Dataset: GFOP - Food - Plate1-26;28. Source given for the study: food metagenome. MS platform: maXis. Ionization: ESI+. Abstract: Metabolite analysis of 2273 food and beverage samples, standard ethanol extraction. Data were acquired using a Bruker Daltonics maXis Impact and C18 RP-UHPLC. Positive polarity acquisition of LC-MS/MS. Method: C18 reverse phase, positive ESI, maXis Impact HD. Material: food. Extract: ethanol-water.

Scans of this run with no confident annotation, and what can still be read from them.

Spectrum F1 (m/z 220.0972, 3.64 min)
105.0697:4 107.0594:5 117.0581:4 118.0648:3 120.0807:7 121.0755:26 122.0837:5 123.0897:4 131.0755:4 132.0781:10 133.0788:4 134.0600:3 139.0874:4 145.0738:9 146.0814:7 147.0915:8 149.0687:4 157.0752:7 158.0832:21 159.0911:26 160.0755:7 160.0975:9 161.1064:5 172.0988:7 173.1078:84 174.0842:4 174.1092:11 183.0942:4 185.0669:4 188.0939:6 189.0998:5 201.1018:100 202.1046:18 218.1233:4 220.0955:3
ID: Small ions: 147.0915 C9H11N2+, 120.0807 C8H10N+. No confident formula. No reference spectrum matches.

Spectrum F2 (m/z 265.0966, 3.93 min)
167.0605:8[C11H7N2+ (piece *c1nccc2c1[nH]c1ccccc12)] 185.0712:12[C11H9N2O+ (loss of C5H4O)] 205.0756:3 206.0837:98[C14H10N2+•] 207.0896:31 208.0955:4 219.0910:24[C15H11N2+ (loss of CH2O2)] 220.0947:5 235.0855:9 247.0864:39[C16H11N2O+ (loss of H2O)] 248.0907:10 265.0971:100[precursor]
ID: [M+H]+ of C16H12N2O2, probably Perlolyrine, OCc1ccc(-c2nccc3c2[nH]c2ccccc23)o1. Estimated probability 0.74.
Possible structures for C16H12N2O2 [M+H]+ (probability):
0.74 Perlolyrine, OCc1ccc(-c2nccc3c2[nH]c2ccccc23)o1
0.26 none of these

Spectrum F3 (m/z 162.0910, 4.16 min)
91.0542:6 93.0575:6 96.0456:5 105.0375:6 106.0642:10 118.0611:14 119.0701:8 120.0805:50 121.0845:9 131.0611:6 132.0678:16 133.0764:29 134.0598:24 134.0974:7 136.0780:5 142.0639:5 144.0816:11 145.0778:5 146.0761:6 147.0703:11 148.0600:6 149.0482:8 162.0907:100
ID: C10H12NO+; most likely C10H11NO as [M+H]+. No structure assigned.

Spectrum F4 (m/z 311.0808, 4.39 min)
92.0499:21[C6H6N+ (piece *c1ccc(N)cc1)] 108.0447:38[C6H6NO+] 110.0604:4 125.0584:3 127.0492:4 141.0535:4 154.0600:12 155.0686:8 156.0114:41[C6H6NO2S+ (piece *S(=O)(=O)c1ccc(N)cc1)] 156.0768:100[C6H10N3O2+ (piece *Nc1cc(OC)nc(OC)n1)] 157.0786:8 173.0586:8 218.0223:8[C6H8N3O4S+ (piece *S(=O)(=O)Nc1cc(OC)nc(OC)n1)] 230.0792:5 245.1029:11[C12H13N4O2+ (loss of H2O2S)] 311.0804:17[precursor]
ID: [M+H]+ of C12H14N4O4S, probably Sulfadimethoxine, COc1cc(NS(=O)(=O)c2ccc(N)cc2)nc(OC)n1. Likely class: Benzene and substituted derivatives. Estimated probability 0.79.
Possible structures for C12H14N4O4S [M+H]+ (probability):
0.79 Sulfadimethoxine, COc1cc(NS(=O)(=O)c2ccc(N)cc2)nc(OC)n1
0.09 sulphamoprine, COc1cc(OC)nc(NS(=O)(=O)c2ccc(N)cc2)n1
0.05 Sulfadoxine, COc1ncnc(NS(=O)(=O)c2ccc(N)cc2)c1OC
0.07 none of these

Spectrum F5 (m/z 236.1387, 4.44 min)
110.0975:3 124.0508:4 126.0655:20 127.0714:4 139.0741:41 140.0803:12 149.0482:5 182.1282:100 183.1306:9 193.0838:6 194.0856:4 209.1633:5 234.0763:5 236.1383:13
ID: Candidate ion formulas, none certain: C12H18N3O2+, score 0.14. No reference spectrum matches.

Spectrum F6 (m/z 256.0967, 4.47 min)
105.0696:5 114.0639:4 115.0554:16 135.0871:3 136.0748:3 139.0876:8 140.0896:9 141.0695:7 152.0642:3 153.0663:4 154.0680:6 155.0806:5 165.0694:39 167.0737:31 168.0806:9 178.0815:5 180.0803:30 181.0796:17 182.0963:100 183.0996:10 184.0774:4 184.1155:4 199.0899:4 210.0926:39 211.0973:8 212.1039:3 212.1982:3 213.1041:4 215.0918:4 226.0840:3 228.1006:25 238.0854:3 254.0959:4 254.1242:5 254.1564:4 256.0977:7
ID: Neutral losses: C2H2O3 to 182.0963. Small ions: 141.0695 C11H9+, 105.0696 C8H9+. No confident formula. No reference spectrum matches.

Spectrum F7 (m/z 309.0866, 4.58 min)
180.0799:4 205.0760:6[C14H9N2+ (loss of C3H4O4)] 206.0836:20[C14H10N2+•] 207.0893:8 217.0757:3 234.0791:4 235.0864:9[C15H11N2O+ (loss of C2H2O3)] 263.0812:100[C16H11N2O2+ (loss of CH2O2)] 264.0843:15 281.0916:10[C16H13N2O3+ (loss of CO)] 309.0867:5[precursor]
ID: [M+H]+ of C17H12N2O4, probably Flazin, O=C(O)c1cc2c([nH]c3ccccc32)c(-c2ccc(CO)o2)n1. Estimated probability 0.81.
Possible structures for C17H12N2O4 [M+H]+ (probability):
0.81 Flazin, O=C(O)c1cc2c([nH]c3ccccc32)c(-c2ccc(CO)o2)n1
0.19 none of these

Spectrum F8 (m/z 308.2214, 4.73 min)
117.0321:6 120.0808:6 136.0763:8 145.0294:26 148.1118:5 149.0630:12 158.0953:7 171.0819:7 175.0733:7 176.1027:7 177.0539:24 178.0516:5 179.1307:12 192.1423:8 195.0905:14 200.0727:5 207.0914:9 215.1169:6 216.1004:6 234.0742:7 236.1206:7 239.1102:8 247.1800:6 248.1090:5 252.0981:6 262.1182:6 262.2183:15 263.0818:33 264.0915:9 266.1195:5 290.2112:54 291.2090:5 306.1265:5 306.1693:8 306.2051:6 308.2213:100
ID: Tentative composition C18H30NO3+.

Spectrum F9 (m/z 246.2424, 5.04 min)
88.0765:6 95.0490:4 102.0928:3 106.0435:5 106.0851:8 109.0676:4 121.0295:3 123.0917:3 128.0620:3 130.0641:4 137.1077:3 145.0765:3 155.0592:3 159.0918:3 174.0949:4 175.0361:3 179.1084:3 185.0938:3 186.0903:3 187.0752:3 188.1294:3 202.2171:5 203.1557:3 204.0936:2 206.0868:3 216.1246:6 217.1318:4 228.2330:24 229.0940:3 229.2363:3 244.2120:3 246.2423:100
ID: Composition C14H32NO2+; not identified further.

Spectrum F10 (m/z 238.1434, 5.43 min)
109.0644:8[C7H9O+ (loss of C6H11NO2)] 119.0871:5 121.0879:4 136.1115:30[C9H14N+ (loss of C4H6O3)] 137.0971:6[C9H13O+ (loss of C4H7NO2)] 148.0758:22[C9H10NO+ (loss of C4H10O2)] 150.1275:5[C10H16N+ (loss of C3H4O3)] 178.1227:100[C11H16NO+ (loss of C2H4O2)] 179.1242:7 238.1436:10[precursor]
ID: C13H20NO3+; most likely C13H19NO3 as [M+H]+. No structure assigned. Estimated probability 0.86.

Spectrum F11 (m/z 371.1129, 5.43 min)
129.0697:7[C10H9+] 135.0437:19[C8H7O2+] 149.0231:100[C8H5O3+] 150.0248:8 151.0346:5 157.0641:11[C11H9O+] 163.0410:4 187.0765:4 201.0532:7 259.0753:4 265.0873:4 282.0514:5 305.0774:3 317.0776:3 323.0881:4
ID: Tentatively OC1OCC2C(c3ccc4c(c3)OCO4)OC(c3ccc4c(c3)OCO4)C12 or a related isomer (C20H18O7, [M+H]+). Likely class: Furanoid lignans. Estimated probability 0.50.
Possible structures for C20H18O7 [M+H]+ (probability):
0.15 Sesaminone, O=C(c1ccc2c(c1)OCO2)C1COC(c2ccc3c(c2)OCO3)C1CO
0.09 4-Hydroxysesamin, OC1OC(c2ccc3c(c2)OCO3)C2COC(c3ccc4c(c3)OCO4)C12
0.07 paulownin, OC12COC(c3ccc4c(c3)OCO4)C1COC2c1ccc2c(c1)OCO2
0.03 OC1OCC2C(c3ccc4c(c3)OCO4)OC(c3ccc4c(c3)OCO4)C12
0.03 OC1(c2ccc3c(c2)OCO3)OCC2C(c3ccc4c(c3)OCO4)OCC21 (in silico)
0.63 none of these

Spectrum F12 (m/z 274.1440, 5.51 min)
96.0816:3 98.0651:4 117.0663:6 121.0285:4 124.0757:24[C7H10NO+ (loss of C9H10O2)] 135.0438:100[C8H7O2+ (loss of C8H13NO)] 136.0479:5 139.0969:5 158.0959:4 160.0801:3 163.0663:4 174.0956:4 186.1249:4 191.1188:3 195.1339:5 203.1583:4 213.0860:5 214.0864:4[C13H12NO2+ (loss of C3H8O)] 218.0904:4 230.1186:4 248.1042:4 258.1519:4 272.1796:3 274.1431:22[precursor]
ID: Tentatively Piperamide-C5:1, O=C(C=CCCc1ccc2c(c1)OCO2)N1CCCC1 (C16H19NO3, [M+H]+). Estimated probability 0.68.
Possible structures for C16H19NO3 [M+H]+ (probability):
0.68 Piperamide-C5:1, O=C(C=CCCc1ccc2c(c1)OCO2)N1CCCC1
0.32 none of these

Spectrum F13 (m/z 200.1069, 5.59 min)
106.0648:14[C7H8N+ (loss of C6H6O)] 107.0725:15[C7H9N+•] 108.0453:19[C6H6NO+ (loss of C7H8)] 109.0522:100[C6H7NO+•] 110.0558:6 185.0834:8 200.1068:34[precursor]
ID: C13H14NO+; most likely C13H13NO as [M+H]+. No structure assigned. This scan alone may not settle the call. Estimated probability 0.93.

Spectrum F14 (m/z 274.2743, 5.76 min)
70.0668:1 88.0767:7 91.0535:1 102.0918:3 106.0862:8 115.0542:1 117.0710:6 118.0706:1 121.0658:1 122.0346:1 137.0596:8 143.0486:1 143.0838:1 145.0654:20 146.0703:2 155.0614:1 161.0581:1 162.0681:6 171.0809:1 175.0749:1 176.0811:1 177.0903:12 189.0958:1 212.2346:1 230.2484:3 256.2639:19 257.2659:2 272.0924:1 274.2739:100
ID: Composition C16H36NO2+; not identified further.

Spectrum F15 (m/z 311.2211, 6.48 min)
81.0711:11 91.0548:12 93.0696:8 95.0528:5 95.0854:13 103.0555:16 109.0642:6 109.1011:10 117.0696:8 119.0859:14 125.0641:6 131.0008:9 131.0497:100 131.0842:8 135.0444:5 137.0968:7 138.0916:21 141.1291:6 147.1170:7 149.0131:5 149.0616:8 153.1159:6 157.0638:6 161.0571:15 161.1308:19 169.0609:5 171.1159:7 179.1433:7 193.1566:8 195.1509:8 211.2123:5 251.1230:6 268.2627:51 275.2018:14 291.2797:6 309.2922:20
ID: Small ions: 147.1170 C11H15+, 119.0859 C9H11+, 109.1011 C8H13+, 95.0854 C7H11+, 93.0696 C7H9+, 91.0548 C7H7+. No confident formula. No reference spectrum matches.
